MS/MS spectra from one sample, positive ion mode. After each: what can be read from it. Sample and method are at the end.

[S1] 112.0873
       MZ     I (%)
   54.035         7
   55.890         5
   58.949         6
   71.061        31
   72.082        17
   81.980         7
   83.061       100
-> Tentative composition C5H10N3+. (p = 0.81). Elutes at 7.3 min.
Peaks:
- 54.035 C3H4N+ (C2H6N2 lost)
- 71.061 C3H7N2+ (C2H3N lost)
- 72.082 C4H10N+ (CN2 lost)
- 83.061 C4H7N2+ (CH3N lost)

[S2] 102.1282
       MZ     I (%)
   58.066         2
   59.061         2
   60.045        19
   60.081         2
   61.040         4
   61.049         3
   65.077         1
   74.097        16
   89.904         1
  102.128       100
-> The ion is C6H16N+. Elutes at 7.3 min.

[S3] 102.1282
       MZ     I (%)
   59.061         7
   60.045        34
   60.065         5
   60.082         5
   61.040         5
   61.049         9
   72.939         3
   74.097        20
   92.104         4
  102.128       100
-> Likely formula C6H15N ([M+H]+, ion C6H16N+). Elutes at 8.6 min.

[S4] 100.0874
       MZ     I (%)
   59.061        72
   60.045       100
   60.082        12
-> Low-mass fragments fit 59.061 C2H7N2+. No formula scored well. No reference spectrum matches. Elutes at 9.8 min.

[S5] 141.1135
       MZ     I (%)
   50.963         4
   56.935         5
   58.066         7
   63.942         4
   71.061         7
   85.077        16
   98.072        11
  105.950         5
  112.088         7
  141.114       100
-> [M+H]+ of C6H12N4; best candidate, uncertain: Methenamine, C1N2CN3CN1CN(C2)C3. Likely class: Diazinanes. (p = 0.59). Elutes at 9.8 min.
Ranked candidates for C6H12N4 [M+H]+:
- 59% Methenamine, C1N2CN3CN1CN(C2)C3
- 17% 1,3,5,7-tetrazatricyclo[5.1.1.13,5]decane, C1N2CN1CN1CN(C1)C2
- 6% 1,3,6,8-tetrazatricyclo[4.3.1.03,8]decane, C1CN2CN3CN1CN2C3
- 18% not listed
Peaks:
- 58.066 C3H8N+ (C3H5N3 lost)
- 71.061 C3H7N2+ (C3H6N2 lost)
- 85.077 C4H9N2+ (C2H4N2 lost)
- 98.072 C4H8N3+ (C2H5N lost)
- 112.088 C5H10N3+ (CH3N lost)
- 141.114 C6H13N4+ (precursor)

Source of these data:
Instrument: Q Exactive
Study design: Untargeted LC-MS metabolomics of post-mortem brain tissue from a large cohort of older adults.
Run type: blank
Study: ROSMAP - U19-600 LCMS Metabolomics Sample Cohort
Tags: brain
